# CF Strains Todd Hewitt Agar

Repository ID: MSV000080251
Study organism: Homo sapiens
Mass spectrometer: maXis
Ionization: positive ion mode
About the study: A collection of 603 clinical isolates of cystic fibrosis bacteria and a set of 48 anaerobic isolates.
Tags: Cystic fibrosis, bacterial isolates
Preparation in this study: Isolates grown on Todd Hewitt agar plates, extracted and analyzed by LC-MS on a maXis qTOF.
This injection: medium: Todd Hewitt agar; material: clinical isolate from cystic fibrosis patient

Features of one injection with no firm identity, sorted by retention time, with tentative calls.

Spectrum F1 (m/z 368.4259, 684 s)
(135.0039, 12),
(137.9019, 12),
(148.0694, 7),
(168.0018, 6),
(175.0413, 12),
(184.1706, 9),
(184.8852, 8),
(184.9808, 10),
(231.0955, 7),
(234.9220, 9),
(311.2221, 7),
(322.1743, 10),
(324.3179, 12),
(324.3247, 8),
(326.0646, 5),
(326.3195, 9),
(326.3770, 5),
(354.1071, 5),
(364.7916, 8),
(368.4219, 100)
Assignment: Tentative composition C25H54N+. This scan alone may not settle the call.

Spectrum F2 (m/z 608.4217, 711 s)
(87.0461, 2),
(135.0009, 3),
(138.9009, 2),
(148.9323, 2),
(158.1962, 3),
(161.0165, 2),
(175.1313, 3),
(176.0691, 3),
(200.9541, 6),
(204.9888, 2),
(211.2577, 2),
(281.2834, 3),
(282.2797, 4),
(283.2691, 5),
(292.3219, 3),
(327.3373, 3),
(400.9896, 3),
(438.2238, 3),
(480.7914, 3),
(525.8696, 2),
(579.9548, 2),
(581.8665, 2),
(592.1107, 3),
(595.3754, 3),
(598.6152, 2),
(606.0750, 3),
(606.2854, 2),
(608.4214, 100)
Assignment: Tentative composition C36H60NNaO3P+. This ion alone may not settle the call.

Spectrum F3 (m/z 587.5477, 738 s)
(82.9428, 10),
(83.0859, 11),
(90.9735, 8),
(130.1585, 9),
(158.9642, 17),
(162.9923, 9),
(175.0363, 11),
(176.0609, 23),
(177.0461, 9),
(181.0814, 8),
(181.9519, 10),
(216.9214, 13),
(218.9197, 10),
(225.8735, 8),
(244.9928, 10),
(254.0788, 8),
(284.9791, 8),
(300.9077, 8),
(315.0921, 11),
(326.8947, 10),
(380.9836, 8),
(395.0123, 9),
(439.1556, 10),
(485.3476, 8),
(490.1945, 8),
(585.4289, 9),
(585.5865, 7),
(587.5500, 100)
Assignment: By mass alone: 130.1585 C8H20N+, 83.0859 C6H11+. Formula: undetermined. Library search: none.

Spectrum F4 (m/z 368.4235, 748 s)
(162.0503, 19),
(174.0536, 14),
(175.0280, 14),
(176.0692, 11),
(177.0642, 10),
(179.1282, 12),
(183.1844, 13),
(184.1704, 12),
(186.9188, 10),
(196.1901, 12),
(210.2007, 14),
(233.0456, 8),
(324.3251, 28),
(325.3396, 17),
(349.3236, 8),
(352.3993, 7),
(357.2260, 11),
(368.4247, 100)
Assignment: Tentative composition C25H54N+. This scan alone may not settle the call. Much of the strong signal is not assigned to this ion.

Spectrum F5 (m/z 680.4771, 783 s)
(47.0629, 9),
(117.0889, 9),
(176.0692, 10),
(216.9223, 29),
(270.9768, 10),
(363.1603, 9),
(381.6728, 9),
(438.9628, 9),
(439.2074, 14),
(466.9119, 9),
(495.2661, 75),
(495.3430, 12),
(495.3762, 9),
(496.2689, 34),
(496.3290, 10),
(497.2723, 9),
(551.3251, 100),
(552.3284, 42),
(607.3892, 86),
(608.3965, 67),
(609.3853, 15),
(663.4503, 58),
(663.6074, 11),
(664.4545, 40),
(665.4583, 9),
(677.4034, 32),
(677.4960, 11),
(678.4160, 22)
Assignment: [M+NH4]+ of C42H63O4P; probably Tris(2,4-di-tert-butylphenyl)phosphate, CC(C)(C)c1ccc(OP(=O)(Oc2ccc(C(C)(C)C)cc2C(C)(C)C)Oc2ccc(C(C)(C)C)cc2C(C)(C)C)c(C(C)(C)C)c1 or a near isomer. Class: Organic phosphoric acids and derivatives.
Chance of each structure for C42H63O4P [M+NH4]+: Tris(2,4-di-tert-butylphenyl)phosphate, CC(C)(C)c1ccc(OP(=O)(Oc2ccc(C(C)(C)C)cc2C(C)(C)C)Oc2ccc(C(C)(C)C)cc2C(C)(C)C)c(C(C)(C)C)c1, p=0.38; something else, p=0.62
Peak formulas, by exact mass: 663.4503 = C42H64O4P+ loss of NH3; 607.3892 = C38H56O4P+ loss of C4H11N; 551.3251 = C34H48O4P+ loss of C8H19N; 495.2661 = C30H40O4P+ loss of C12H27N

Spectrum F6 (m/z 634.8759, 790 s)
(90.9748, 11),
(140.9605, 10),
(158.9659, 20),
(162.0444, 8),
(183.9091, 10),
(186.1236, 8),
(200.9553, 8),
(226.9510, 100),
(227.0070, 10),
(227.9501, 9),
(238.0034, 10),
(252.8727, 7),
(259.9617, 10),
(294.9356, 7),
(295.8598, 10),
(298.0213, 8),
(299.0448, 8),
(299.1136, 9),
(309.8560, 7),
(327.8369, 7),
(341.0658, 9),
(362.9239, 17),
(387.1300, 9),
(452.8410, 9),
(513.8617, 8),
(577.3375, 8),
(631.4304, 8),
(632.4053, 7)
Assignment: Likely inorganic or metal-containing ion. This scan alone may not settle the call.

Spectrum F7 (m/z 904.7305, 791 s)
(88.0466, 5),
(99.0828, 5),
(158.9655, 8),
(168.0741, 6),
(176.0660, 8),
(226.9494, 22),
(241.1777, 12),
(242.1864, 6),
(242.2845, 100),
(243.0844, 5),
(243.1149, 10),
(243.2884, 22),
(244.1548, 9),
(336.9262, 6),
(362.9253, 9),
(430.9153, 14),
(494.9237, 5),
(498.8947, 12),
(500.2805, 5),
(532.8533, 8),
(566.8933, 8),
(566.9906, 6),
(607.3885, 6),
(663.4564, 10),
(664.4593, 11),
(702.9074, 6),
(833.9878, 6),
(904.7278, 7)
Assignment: Tentative composition C58H98NO6+. This scan alone may not settle the call.
Peak formulas, by exact mass: 904.7278 = C58H98NO6+ precursor; 664.4593 = C41H62NO6+; 663.4564 = C42H63O6+; 244.1548 = C12H22NO4+; 243.1149 = C19H15+; 243.0844 = C11H15O6+; 242.2845 = C16H36N+; 241.1777 = C14H25O3+

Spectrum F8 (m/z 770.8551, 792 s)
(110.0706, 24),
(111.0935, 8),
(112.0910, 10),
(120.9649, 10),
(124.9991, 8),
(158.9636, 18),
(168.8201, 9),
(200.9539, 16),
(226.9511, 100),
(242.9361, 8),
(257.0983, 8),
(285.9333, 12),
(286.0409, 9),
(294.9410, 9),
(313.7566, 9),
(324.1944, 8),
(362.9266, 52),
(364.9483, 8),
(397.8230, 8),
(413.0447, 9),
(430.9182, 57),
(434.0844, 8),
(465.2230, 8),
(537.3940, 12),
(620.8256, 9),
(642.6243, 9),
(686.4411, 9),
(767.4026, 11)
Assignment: Probably not a sample metabolite as such: salt cluster ion, C11H7O18F6Na10+. This scan alone may not settle the call.
